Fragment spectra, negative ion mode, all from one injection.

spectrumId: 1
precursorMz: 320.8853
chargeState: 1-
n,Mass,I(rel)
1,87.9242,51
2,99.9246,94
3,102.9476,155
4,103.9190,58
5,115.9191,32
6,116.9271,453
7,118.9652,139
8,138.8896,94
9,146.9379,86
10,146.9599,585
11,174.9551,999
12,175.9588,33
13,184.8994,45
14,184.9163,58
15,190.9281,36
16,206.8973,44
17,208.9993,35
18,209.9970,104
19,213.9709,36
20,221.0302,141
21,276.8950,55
Reads as inorganic or metal-containing ion. RT = 1.2 min CE 40.

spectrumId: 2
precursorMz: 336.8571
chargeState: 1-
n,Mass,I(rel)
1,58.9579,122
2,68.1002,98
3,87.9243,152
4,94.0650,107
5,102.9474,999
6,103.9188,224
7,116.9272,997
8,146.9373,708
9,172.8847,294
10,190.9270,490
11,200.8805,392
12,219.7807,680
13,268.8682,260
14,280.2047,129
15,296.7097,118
Reads as inorganic or metal-containing ion. RT = 1.2 min CE 40.

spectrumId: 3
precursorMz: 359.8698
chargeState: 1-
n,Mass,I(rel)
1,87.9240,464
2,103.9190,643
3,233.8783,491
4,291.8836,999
Reads as inorganic or metal-containing ion. RT = 1.2 min CE 40.

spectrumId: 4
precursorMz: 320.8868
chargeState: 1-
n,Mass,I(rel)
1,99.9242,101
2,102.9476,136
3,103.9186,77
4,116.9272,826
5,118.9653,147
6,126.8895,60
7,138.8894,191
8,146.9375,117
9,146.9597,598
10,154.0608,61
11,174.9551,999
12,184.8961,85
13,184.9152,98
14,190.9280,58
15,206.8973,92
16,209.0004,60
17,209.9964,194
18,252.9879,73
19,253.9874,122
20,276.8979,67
Reads as inorganic or metal-containing ion. RT = 1.2 min CE 40.

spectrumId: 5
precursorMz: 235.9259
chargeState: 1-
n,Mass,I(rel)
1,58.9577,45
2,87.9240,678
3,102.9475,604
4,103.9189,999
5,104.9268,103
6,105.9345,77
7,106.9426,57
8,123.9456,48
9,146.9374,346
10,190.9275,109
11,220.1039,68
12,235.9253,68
Reads as inorganic or metal-containing ion. RT = 1.2 min CE 40.

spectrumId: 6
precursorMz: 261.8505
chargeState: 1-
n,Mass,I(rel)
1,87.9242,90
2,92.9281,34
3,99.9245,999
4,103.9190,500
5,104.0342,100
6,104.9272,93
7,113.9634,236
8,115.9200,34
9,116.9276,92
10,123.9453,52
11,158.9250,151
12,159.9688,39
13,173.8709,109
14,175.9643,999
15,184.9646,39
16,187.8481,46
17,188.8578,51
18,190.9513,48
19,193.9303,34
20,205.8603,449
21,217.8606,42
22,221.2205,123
Reads as inorganic or metal-containing ion. The spectrum may be mixed. RT = 1.3 min CE 40.

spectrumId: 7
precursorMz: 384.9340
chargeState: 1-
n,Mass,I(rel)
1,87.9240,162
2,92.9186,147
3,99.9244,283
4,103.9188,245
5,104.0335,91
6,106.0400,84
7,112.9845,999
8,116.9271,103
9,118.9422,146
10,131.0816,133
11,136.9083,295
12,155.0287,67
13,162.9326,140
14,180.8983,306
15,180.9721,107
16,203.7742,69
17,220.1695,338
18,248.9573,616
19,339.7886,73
Reads as inorganic or metal-containing ion. RT = 1.3 min CE 40.

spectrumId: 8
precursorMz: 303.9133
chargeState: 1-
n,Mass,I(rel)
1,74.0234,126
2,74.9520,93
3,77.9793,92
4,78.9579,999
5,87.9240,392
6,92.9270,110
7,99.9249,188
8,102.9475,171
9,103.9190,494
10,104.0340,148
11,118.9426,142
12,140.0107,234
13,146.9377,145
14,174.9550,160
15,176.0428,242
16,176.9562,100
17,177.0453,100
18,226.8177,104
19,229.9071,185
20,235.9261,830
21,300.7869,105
Reads as inorganic or metal-containing ion. RT = 1.3 min CE 40.

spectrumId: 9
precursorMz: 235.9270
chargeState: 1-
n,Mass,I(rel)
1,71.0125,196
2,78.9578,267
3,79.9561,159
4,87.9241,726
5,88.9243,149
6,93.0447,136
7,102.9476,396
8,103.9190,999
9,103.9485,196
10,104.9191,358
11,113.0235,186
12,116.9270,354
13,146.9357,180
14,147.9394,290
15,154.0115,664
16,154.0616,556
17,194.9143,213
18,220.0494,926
Reads as inorganic or metal-containing ion. RT = 1.3 min CE 40.

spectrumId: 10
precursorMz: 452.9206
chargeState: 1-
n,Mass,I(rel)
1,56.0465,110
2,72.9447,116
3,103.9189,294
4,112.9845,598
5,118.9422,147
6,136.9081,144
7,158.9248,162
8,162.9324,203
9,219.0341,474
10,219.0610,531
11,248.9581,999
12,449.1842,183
Reads as inorganic or metal-containing ion. RT = 1.3 min CE 40.

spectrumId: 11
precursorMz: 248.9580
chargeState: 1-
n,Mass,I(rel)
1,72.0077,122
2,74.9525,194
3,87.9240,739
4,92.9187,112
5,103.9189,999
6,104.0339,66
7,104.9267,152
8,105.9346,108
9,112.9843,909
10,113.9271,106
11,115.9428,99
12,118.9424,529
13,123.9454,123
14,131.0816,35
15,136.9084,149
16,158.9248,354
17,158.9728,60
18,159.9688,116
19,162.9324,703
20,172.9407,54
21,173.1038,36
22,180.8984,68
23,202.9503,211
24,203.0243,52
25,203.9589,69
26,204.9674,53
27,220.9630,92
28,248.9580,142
Reads as inorganic or metal-containing ion. RT = 1.3 min CE 40.

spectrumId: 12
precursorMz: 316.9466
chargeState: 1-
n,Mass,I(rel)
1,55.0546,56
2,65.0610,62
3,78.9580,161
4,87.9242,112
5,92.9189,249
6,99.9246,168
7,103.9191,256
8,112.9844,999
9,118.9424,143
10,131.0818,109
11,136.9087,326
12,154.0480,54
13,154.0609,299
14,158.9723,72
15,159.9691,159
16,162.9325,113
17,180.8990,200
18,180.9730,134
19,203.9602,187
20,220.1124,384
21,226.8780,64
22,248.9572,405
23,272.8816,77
Reads as inorganic or metal-containing ion. RT = 1.3 min CE 40.

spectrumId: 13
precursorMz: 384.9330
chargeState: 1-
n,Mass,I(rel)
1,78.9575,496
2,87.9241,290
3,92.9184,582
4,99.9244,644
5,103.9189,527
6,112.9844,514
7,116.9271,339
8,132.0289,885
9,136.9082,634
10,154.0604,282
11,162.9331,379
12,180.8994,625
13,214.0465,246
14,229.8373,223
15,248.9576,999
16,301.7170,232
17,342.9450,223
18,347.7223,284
Reads as inorganic or metal-containing ion. RT = 1.3 min CE 40.

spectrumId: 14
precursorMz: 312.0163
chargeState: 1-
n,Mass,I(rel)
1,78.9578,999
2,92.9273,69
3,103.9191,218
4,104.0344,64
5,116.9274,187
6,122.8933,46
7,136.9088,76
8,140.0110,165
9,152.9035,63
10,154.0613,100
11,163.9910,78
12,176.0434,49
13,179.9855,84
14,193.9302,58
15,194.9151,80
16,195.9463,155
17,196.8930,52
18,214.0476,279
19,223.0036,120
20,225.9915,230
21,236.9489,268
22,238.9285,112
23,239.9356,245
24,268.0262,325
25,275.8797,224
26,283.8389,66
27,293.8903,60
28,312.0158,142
Mass differences fit CO2 to 268.0262. RT = 1.3 min CE 40.

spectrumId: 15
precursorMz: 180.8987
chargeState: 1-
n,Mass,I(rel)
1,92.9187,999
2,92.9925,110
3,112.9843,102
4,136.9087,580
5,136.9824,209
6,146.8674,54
Reads as inorganic or metal-containing ion. RT = 1.3 min CE 40.

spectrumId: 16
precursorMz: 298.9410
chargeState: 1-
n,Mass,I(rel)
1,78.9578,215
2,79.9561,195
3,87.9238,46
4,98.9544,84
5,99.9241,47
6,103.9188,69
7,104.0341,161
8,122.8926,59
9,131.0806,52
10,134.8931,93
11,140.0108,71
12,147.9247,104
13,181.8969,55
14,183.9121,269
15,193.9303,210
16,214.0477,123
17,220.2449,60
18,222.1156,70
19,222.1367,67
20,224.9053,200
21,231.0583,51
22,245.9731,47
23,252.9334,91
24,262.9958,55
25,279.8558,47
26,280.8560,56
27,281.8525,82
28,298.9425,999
Reads as inorganic or metal-containing ion. RT = 1.3 min CE 40.

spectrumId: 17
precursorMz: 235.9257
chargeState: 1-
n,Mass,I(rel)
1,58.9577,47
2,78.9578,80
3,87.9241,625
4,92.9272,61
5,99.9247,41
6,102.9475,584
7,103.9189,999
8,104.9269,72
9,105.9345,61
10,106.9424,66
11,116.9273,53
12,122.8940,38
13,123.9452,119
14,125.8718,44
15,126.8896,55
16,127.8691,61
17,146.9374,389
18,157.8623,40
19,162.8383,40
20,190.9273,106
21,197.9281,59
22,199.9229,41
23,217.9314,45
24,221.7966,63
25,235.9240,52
Reads as inorganic or metal-containing ion. RT = 1.3 min CE 40.

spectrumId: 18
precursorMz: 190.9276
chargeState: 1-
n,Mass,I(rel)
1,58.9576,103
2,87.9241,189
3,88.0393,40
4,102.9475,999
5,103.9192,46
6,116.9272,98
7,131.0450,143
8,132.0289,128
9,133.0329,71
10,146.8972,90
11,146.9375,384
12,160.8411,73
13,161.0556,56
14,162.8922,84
Reads as inorganic or metal-containing ion. RT = 1.3 min CE 40.

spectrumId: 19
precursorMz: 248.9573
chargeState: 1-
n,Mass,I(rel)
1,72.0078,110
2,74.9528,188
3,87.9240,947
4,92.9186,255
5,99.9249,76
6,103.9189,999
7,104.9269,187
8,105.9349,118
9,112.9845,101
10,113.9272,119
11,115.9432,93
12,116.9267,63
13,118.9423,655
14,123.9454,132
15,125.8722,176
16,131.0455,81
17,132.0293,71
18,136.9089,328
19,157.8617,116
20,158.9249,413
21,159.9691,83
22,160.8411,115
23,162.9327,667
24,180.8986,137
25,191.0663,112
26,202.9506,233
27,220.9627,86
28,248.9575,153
Reads as inorganic or metal-containing ion. RT = 1.3 min CE 40.

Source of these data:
Species: Edwardsiella tarda
Mass spectrometer: Agilent 6470A
Treatment: control (no arginine)
Material: Bacterial cells
Medium: M9 minimal medium
Strain: ATCC 15947
Time: 5 h
Sample: sample source: Wild-type
Title: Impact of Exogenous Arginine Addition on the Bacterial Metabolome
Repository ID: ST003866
